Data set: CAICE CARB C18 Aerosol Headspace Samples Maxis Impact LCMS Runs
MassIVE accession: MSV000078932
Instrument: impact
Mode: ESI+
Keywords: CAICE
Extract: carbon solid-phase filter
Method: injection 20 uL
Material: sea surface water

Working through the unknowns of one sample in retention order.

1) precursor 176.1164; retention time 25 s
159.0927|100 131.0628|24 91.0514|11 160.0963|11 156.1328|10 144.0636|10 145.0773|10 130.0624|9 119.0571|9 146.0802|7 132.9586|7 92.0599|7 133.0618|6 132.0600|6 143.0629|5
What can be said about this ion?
Tentative composition C10H14N3+. (p = 0.56)

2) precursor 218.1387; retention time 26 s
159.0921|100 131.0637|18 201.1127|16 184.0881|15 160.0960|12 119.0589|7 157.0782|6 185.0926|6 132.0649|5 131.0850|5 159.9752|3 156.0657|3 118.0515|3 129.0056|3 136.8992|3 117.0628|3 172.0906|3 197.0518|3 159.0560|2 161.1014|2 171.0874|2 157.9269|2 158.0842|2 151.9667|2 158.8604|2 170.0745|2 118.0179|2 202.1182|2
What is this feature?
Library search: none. No confident formula. Losses from the precursor: NH3 to 201.1127.

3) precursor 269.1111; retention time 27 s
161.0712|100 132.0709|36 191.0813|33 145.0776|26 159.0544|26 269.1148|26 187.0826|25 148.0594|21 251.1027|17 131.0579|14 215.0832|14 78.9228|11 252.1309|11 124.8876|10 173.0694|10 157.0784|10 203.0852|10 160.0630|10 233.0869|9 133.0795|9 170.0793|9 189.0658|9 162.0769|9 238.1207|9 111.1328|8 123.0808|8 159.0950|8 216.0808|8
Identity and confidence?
Tentative composition C12H17N2O5+. (p = 0.58).
Ranked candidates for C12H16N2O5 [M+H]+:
- 37% 1-C-1H-benzimidazol-2-ylpentitol, OCC(O)C(O)C(O)C(O)c1nc2ccccc2[nH]1
- 63% none of these

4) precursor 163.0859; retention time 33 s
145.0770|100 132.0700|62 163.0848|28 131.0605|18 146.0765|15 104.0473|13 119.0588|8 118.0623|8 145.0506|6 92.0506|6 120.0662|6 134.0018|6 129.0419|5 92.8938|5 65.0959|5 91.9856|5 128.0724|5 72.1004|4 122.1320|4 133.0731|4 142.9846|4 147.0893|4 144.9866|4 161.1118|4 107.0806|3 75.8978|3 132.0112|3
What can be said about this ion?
C9H11N2O+; most likely C9H10N2O as [M+H]+. No structure assigned. This scan alone may not settle the call. (p = 0.84)

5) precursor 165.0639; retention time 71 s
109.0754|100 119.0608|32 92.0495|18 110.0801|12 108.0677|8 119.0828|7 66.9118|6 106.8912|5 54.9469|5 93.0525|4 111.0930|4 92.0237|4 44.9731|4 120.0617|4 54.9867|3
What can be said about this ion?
C8H9N2O2+; most likely C8H8N2O2 as [M+H]+. No structure assigned. This scan alone may not settle the call. (p = 0.90).
Ranked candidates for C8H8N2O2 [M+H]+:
- 27% N-(2-formamidophenyl)formamide, O=CNc1ccccc1NC=O
- 6% Nc1ccccc1NC(=O)C=O (in silico)
- 3% 3-hydroxy-3,4-dihydro-1H-quinoxalin-2-one, O=C1Nc2ccccc2NC1O
- 64% none of these

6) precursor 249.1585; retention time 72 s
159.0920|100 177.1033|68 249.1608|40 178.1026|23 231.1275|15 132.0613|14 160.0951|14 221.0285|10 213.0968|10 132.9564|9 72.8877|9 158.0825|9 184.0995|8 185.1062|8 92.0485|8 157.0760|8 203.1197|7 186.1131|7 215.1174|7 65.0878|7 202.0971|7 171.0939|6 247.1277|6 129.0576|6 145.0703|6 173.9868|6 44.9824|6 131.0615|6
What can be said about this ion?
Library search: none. Ranked ion formulas (unconfirmed): C14H21N2O2+, score 0.27.

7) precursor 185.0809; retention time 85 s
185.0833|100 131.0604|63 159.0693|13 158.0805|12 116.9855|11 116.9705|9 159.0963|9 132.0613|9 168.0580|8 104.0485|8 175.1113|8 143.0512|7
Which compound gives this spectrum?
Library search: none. Ranked ion formulas (unconfirmed): C10H9N4+, score 0.47.

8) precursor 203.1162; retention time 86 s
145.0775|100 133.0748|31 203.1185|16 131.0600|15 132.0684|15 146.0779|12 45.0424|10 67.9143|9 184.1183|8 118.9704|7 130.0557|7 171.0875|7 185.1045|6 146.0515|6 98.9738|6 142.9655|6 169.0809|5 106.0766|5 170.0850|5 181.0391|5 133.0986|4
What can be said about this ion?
Tentative composition C12H15N2O+. (p = 0.55)

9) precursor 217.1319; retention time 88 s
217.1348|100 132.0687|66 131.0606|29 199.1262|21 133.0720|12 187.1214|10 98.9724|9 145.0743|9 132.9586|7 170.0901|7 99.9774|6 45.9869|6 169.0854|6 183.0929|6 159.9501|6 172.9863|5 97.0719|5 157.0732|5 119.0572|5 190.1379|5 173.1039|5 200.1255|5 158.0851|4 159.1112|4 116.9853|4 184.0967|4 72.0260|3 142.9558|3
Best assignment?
C13H17N2O+; most likely C13H16N2O as [M+H]+. No structure assigned. This scan alone may not settle the call. (p = 0.76)

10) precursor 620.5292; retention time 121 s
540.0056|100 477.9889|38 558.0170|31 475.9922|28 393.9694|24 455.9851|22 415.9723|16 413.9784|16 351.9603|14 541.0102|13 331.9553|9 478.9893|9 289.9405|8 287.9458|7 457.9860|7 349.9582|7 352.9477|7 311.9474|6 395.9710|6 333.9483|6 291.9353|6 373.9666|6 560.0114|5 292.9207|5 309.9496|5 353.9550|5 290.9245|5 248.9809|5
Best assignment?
Reads as inorganic or metal-containing ion. (p = 0.80)

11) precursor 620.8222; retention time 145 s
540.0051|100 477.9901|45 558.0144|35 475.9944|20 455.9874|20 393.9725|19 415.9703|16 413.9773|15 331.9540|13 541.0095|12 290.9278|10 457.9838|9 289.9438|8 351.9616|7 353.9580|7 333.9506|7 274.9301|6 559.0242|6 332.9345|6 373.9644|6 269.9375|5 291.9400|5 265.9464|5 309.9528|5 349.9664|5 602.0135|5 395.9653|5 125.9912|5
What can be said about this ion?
Reads as inorganic or metal-containing ion. (p = 0.80)

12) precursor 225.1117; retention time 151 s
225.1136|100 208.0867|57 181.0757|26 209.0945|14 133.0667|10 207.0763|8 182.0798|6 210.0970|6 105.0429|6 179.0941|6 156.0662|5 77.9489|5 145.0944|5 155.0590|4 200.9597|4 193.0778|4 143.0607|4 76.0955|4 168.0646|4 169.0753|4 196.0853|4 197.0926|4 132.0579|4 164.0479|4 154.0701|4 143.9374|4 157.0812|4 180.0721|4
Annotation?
C13H13N4+; most likely C13H12N4 as [M+H]+. No structure assigned. (p = 0.78)

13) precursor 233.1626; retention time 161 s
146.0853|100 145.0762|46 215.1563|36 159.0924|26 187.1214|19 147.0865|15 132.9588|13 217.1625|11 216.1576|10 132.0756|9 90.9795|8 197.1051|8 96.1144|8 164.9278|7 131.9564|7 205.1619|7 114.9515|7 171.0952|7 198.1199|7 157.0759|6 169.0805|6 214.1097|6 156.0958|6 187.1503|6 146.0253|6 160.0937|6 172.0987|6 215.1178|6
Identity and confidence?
Tentative composition C14H21N2O+. (p = 0.54)

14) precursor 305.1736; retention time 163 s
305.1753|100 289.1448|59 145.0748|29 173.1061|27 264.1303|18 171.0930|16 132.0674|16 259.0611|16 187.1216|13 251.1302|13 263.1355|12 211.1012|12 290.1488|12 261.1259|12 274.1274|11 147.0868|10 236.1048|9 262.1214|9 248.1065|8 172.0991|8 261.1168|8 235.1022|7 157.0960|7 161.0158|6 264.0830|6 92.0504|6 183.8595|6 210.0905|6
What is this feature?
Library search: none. Ranked ion formulas (unconfirmed): C19H21N4+, score 0.13.

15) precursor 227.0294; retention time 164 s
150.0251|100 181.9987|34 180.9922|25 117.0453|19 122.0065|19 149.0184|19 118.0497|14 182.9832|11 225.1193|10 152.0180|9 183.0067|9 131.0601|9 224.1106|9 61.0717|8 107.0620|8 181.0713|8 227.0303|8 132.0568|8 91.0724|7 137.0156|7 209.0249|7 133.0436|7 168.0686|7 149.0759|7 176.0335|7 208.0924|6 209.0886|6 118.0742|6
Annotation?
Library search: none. Ranked ion formulas (unconfirmed): C9H11N2OS2+, score 0.65. The first would be C9H10N2OS2 as [M+H]+.

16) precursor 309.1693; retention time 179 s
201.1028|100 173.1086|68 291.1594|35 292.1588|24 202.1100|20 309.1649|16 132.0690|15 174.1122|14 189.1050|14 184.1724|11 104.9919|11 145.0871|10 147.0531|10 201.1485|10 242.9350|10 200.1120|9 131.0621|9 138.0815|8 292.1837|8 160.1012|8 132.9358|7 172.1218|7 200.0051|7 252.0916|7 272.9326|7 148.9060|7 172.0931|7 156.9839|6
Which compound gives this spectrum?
C18H21N4O+; most likely C18H20N4O as [M+H]+. No structure assigned. (p = 0.81)

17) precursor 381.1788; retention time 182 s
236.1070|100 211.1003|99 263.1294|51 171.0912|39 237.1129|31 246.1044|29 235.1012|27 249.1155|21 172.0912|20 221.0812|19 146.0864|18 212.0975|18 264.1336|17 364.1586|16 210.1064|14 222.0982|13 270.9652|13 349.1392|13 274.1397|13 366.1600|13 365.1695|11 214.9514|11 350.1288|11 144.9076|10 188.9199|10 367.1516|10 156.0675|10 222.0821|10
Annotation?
C22H25N2O4+; most likely C22H24N2O4 as [M+H]+. No structure assigned. (p = 0.70)

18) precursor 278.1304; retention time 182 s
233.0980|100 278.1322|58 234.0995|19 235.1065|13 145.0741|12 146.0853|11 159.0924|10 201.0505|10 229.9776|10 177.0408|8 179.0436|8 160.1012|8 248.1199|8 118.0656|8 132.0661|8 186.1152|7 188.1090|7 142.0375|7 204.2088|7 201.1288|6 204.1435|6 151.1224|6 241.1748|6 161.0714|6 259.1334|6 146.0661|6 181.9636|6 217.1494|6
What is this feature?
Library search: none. Ranked ion formulas (unconfirmed): C14H20N3OS+, score 0.12.

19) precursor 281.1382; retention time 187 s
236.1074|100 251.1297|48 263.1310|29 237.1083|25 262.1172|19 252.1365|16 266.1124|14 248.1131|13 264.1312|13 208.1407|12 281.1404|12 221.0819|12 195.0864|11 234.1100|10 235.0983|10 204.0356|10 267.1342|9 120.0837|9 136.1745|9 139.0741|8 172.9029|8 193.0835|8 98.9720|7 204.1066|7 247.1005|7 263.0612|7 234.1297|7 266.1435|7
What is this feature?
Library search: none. Ranked ion formulas (unconfirmed): C16H17N4O+, score 0.29. Losses from the precursor: H2O to 263.1310, CH2O to 251.1297, C2H6O to 235.0983.
